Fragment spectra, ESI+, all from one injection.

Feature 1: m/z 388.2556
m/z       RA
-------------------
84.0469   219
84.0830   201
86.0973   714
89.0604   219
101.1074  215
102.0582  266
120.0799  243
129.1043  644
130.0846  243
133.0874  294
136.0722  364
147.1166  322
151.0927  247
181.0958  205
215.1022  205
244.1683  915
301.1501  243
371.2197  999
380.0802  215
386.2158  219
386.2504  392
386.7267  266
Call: Fragments with one fitting formula: 101.1074 C5H13N2+, 89.0604 C4H9O2+. No confident formula. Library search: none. Retention time: 224 s.

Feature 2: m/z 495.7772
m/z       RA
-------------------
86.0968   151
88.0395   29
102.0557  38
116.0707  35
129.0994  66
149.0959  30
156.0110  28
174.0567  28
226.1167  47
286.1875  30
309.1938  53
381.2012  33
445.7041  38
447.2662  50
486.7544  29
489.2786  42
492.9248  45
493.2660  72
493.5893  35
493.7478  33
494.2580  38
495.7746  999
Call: Fragments with one fitting formula: 116.0707 C5H10NO2+, 102.0557 C4H8NO2+, 88.0395 C3H6NO2+, 86.0968 C5H12N+. No confident formula. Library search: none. Retention time: 238 s.

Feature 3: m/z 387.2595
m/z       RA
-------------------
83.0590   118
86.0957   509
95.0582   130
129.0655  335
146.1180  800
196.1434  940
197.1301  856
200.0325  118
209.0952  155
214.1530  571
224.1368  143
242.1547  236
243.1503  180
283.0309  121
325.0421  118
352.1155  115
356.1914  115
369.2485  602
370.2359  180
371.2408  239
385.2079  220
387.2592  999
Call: Neutral losses: H2O to 369.2485. Fragments with one fitting formula: 146.1180 C7H16NO2+. No confident formula. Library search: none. Retention time: 257 s.

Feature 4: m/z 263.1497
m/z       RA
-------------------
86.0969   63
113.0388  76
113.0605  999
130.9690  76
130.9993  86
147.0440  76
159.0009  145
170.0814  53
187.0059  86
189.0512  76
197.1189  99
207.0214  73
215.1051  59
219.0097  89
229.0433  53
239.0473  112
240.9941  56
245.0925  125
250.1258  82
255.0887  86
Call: Fragments with one fitting formula: 113.0605 C6H9O2+, 86.0969 C5H12N+. No confident formula. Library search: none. Retention time: 259 s.

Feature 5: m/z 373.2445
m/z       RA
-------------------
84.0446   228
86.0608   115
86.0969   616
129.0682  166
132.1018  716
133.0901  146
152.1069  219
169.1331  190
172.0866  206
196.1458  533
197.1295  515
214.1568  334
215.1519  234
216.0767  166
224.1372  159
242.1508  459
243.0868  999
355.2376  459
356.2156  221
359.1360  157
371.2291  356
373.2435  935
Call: Tentative composition C17H33N4O5+. Retention time: 223 s.
Candidates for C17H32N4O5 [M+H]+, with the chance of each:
0.15 Gln-Ile-Leu, CCC(C)C(NC(=O)C(N)CCC(N)=O)C(=O)NC(CC(C)C)C(=O)O
0.08 Leu-Gln-Leu, CC(C)CC(N)C(=O)NC(CCC(N)=O)C(=O)NC(CC(C)C)C(=O)O
0.07 Gln-Ile-Ile, CCC(C)C(NC(=O)C(NC(=O)C(N)CCC(N)=O)C(C)CC)C(=O)O
0.04 Leu-Gln-Ile, CCC(C)C(NC(=O)C(CCC(N)=O)NC(=O)C(N)CC(C)C)C(=O)O
0.66 other
Annotated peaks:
373.2435 = precursor
242.1508 = C11H20N3O3+
197.1295 = C10H17N2O2+
196.1458 = C10H18N3O+
172.0866 = C10H10N3+
169.1331 = C9H17N2O+
152.1069 = C9H14NO+
132.1018 = C6H14NO2+
86.0969 = C5H12N+
86.0608 = C4H8NO+
84.0446 = C4H6NO+

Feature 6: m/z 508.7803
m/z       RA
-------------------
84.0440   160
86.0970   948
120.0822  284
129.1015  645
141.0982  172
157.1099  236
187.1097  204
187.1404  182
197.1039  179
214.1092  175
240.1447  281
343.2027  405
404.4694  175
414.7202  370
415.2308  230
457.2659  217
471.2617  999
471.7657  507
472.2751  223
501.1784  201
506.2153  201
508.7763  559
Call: Fragments with one fitting formula: 86.0970 C5H12N+. No confident formula. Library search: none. Retention time: 243 s.

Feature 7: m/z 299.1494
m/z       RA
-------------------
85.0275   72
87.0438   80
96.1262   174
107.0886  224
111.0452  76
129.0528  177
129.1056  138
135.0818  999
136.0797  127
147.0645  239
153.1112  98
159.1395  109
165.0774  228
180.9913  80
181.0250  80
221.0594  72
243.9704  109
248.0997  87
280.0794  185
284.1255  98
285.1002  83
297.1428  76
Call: Ion formula C15H23O6+; adduct and structure open. This scan alone may not settle the call. Retention time: 253 s.

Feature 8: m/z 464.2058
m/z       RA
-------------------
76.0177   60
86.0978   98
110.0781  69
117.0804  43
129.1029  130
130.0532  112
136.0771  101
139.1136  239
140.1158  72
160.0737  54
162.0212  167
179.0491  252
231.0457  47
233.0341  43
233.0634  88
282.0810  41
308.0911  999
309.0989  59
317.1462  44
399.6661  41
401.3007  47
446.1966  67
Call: Likely 4-hydroxynonenal glutathione, CCCCCC(O)C(CC=O)SCC(NC(=O)CCC(N)C(=O)O)C(=O)NCC(=O)O or a close isomer (C19H33N3O8S, [M+H]+). Likely class: Carboxylic acids and derivatives. Retention time: 245 s.
Candidates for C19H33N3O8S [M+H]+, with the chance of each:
0.30 GSHNA, CCCCCC1OC(O)CC1SCC(NC(=O)CCC(N)C(=O)O)C(=O)NCC(=O)O
0.24 4-hydroxynonenal glutathione, CCCCCC(O)C(CC=O)SCC(NC(=O)CCC(N)C(=O)O)C(=O)NCC(=O)O
0.46 other
Annotated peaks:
446.1966 = C19H32N3O7S+ (H2O lost)
308.0911 = C10H18N3O6S+
233.0634 = C13H13O2S+
233.0341 = C5H13O8S+
130.0532 = C8H6N2+•
129.1029 = C6H13N2O+

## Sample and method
Source: Mus musculus
Mass spectrometer: Bruker impact HD (Q-TOF)
Preparation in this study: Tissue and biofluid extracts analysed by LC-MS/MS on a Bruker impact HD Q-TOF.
Material: colon
Time: embryonic day 17.5
Treatment: saline (vehicle control)
Data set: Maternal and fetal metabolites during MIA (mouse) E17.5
Tags: Microbiome, pregnancy, fetomaternal
